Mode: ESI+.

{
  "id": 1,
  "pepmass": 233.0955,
  "ions": [[81.0551, 0.058], [82.0679, 0.107], [85.0108, 0.123, "C4H5S+"], [87.0134, 0.068], [88.0223, 0.175, "C3H6NS+"], [96.0849, 0.098], [99.0277, 0.062], [113.0424, 1.000, "C6H9S+"], [114.0420, 0.131], [116.0162, 0.438, "C4H6NOS+"], [130.0687, 0.863, "C6H12NS+"], [131.0548, 0.072], [144.0057, 0.111], [158.0653, 0.063]]
}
Ion formula probably C9H17N2O3S+. RT = 1.1 min

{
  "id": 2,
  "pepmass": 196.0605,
  "ions": [[98.0610, 0.153, "C5H8NO+ (C4H2O3 lost)"], [107.0475, 0.107], [108.0265, 0.073], [121.0043, 0.057], [121.0297, 1.000, "C7H5O2+ (C2H5NO2 lost)"], [122.0324, 0.111], [135.0506, 0.092], [138.0658, 0.091], [153.9367, 0.050]]
}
Tentatively m-Hydroxyhippuric acid, O=C(O)CNC(=O)c1cccc(O)c1 or a related isomer (C9H9NO4, [M+H]+). This scan alone may not settle the call. RT = 0.8 min

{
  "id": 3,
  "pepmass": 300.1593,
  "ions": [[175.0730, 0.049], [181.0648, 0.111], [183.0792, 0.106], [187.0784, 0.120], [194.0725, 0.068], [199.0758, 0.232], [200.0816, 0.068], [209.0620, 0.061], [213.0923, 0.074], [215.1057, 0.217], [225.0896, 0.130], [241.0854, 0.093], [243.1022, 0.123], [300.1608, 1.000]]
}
Ion formula C18H22NO3+; adduct and structure open. This scan alone may not settle the call. RT = 1.2 min

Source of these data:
Sample origin: Homo sapiens
Instrument: maXis
Sample metadata: material: plasma
Data set: S aureus infection biomarkers
Keywords: GNPS, Metabolomics, plasma, human
